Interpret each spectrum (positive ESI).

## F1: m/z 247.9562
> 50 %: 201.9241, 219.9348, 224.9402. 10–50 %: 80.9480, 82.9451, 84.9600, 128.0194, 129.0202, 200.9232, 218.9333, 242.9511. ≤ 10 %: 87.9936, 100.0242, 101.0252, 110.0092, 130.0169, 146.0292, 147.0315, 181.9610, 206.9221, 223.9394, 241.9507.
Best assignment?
Likely inorganic or metal-containing ion. tR 0.6 min.

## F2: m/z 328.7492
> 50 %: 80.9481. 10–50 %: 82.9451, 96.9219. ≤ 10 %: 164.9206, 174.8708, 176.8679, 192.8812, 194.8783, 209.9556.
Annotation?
Likely inorganic or metal-containing ion. tR 0.7 min.

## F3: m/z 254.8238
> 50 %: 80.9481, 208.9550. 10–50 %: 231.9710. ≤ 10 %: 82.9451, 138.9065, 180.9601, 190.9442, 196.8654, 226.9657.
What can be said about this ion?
Likely inorganic or metal-containing ion. tR 0.7 min.

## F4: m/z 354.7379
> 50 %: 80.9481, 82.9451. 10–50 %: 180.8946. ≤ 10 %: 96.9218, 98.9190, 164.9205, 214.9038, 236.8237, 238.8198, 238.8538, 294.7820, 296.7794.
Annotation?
Likely inorganic or metal-containing ion. tR 0.7 min.

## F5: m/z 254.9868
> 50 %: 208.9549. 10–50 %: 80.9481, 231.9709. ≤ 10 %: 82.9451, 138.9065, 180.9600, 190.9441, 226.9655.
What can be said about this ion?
Likely inorganic or metal-containing ion. tR 0.7 min.

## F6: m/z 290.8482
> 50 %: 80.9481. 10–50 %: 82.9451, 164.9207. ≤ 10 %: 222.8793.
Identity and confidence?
Likely inorganic or metal-containing ion. tR 0.8 min.

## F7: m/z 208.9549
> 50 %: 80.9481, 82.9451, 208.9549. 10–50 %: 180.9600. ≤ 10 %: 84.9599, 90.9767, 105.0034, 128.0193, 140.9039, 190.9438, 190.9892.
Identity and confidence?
Likely inorganic or metal-containing ion. tR 0.8 min.

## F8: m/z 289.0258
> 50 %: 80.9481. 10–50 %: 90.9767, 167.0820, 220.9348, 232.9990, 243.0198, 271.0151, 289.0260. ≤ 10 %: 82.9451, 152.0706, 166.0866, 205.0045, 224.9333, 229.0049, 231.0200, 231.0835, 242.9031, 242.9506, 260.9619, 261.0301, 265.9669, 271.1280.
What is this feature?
Mass differences fit H2O to 271.0151, CH2O2 to 243.0198. tR 1.0 min.

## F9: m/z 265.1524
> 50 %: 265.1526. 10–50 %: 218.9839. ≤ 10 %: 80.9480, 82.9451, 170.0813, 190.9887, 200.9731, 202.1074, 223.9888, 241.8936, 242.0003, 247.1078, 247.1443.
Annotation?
Composition C12H22N2NaO3+; not identified further. Another ion of the same compound would help confirm this. tR 1.2 min.

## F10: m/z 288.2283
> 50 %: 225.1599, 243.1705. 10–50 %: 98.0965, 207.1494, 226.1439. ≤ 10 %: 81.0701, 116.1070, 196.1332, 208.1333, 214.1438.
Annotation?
Mass differences fit C2H7N to 243.1705. Formula candidates: C14H30N3O3+ (88% of fragment height). The first would be C14H29N3O3 as [M+H]+. Under C14H30N3O3+: fragments: 243.1705 C12H23N2O3+, 225.1599 C12H21N2O2+, 207.1494 C12H19N2O+, 196.1332 C11H18NO2+, 116.1070 C6H14NO+, 98.0965 C6H12N+, 81.0701 C6H9+. tR 1.2 min.

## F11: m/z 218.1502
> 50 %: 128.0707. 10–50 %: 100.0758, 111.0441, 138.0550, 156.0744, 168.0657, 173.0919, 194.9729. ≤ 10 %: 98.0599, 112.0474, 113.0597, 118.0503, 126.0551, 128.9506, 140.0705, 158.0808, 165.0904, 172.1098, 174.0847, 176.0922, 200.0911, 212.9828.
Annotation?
Mass differences fit C2H7N to 173.0919. Fragments with one fitting formula: 173.0919 C7H13N2O3+, 128.0707 C6H10NO2+, 113.0597 C6H9O2+, 100.0758 C5H10NO+. tR 1.3 min.

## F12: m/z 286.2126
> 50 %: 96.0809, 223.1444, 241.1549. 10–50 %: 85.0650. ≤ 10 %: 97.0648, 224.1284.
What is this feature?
Mass differences fit C2H7N to 241.1549. Formula candidates: C14H28N3O3+ (96% of fragment height). The first would be C14H27N3O3 as [M+H]+. Under C14H28N3O3+: fragment formulas: 241.1549 C12H21N2O3+, 223.1444 C12H19N2O2+, 96.0809 C6H10N+, 85.0650 C5H9O+. tR 1.7 min.

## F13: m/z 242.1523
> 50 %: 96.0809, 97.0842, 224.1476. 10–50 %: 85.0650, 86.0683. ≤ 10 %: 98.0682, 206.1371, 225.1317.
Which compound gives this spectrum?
Fragments with one fitting formula: 96.0809 C6H10N+, 85.0650 C5H9O+. tR 1.7 min.

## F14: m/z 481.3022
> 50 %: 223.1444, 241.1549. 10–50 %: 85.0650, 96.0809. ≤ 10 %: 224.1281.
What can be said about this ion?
Possibly a dimer of the ion at 241.1549. Fragments with one fitting formula: 96.0809 C6H10N+, 85.0650 C5H9O+. Formula candidates: C24H41N4O6+ (94% of fragment height). tR 1.7 min.

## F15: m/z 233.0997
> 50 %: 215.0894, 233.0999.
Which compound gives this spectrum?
Tentative composition C8H18NaO6+. This scan alone may not settle the call. tR 1.8 min.
Assigned peaks: 215.0894 C8H16NaO5+ (loss of H2O); 233.0999 C8H18NaO6+ (precursor)

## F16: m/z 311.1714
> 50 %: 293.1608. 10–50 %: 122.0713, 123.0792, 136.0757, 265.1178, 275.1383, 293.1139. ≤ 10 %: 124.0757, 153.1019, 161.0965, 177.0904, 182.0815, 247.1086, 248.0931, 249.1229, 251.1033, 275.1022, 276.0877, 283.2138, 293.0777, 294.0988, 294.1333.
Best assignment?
Mass differences fit H2O to 293.1608. Fragments with one fitting formula: 153.1019 C8H13N2O+, 136.0757 C8H10NO+, 122.0713 C6H8N3+. tR 1.9 min.

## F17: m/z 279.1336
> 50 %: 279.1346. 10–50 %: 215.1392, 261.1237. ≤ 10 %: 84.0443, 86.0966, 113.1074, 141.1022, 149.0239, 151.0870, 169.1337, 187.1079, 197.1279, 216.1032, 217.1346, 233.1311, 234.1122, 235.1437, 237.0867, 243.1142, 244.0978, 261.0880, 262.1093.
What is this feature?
Composition C14H19N2O4+; not identified further. This scan alone may not settle the call. tR 2.0 min.

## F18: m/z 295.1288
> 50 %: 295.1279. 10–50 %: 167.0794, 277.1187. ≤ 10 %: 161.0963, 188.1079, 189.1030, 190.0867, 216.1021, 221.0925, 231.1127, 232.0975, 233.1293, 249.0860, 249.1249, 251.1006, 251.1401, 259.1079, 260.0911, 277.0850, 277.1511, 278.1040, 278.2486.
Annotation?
Composition C14H19N2O5+; not identified further. This scan alone may not settle the call. tR 2.0 min.
Assigned peaks: 161.0963 C11H13O+; 188.1079 C12H14NO+; 189.1030 C11H13N2O+; 190.0867 C11H12NO2+; 216.1021 C13H14NO2+ (loss of CH5NO3); 221.0925 C11H13N2O3+ (loss of C3H6O2); 231.1127 C13H15N2O2+ (loss of CH2O2 + H2O); 232.0975 C13H14NO3+ (loss of CH5NO2); 233.1293 C13H17N2O2+ (loss of CH2O3); 251.1401 C13H19N2O3+ (loss of CO2); 259.1079 C14H15N2O3+ (loss of 2 H2O); 260.0911 C14H14NO4+ (loss of H2O + NH3); 277.1187 C14H17N2O4+ (loss of H2O); 295.1279 C14H19N2O5+ (precursor)

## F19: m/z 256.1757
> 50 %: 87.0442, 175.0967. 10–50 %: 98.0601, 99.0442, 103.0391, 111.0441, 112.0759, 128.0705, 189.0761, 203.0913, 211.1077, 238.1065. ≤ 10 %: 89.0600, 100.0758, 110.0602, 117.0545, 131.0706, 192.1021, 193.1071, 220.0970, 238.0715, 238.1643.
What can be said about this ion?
Likely formula C10H22O6 ([M+NH4]+, ion C10H26NO6+). tR 2.0 min.
Assigned peaks: 87.0442 C4H7O2+; 89.0600 C4H9O2+; 99.0442 C5H7O2+; 103.0391 C4H7O3+; 111.0441 C6H7O2+; 117.0545 C5H9O3+; 131.0706 C6H11O3+; 175.0967 C8H15O4+ (loss of C2H11NO2); 193.1071 C8H17O5+ (loss of C2H9NO); 238.1643 C10H24NO5+ (loss of H2O)

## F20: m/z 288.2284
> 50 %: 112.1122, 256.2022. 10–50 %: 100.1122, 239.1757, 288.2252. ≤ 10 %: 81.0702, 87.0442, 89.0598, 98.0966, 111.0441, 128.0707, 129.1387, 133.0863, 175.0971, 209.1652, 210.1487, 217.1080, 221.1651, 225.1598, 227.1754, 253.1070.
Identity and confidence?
Tentative composition C14H30N3O3+. tR 2.1 min.
Assigned peaks: 87.0442 C4H7O2+; 98.0966 C6H12N+; 100.1122 C6H14N+; 112.1122 C7H14N+; 128.0707 C6H10NO2+; 221.1651 C13H21N2O+ (loss of CH9NO2); 227.1754 C12H23N2O2+ (loss of C2H7NO); 239.1757 C13H23N2O2+ (loss of CH7NO); 256.2022 C13H26N3O2+ (loss of CH4O); 288.2252 C14H30N3O3+ (precursor)

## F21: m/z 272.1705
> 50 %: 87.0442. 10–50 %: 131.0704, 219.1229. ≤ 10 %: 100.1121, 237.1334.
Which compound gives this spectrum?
Likely formula C10H22O7 ([M+NH4]+, ion C10H26NO7+). tR 2.2 min.
Assigned peaks: 87.0442 C4H7O2+; 131.0704 C6H11O3+; 219.1229 C10H19O5+ (loss of 2 H2O + NH3); 237.1334 C10H21O6+ (loss of H2O + NH3)

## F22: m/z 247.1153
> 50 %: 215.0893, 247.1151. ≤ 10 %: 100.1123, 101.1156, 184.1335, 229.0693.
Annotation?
Likely formula C9H20O6 ([M+Na]+, ion C9H20NaO6+). Another ion of the same compound would help confirm this. tR 2.2 min.
Assigned peaks: 215.0893 C8H16NaO5+ (loss of CH4O); 247.1151 C9H20NaO6+ (precursor)

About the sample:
Source given for the study: environmental samples
Mass spectrometer: Q Exactive
Setting: coral reef
Material: reef water dissolved organic matter
Title: Moorea2021 Diel PearlJam Recharge
Repository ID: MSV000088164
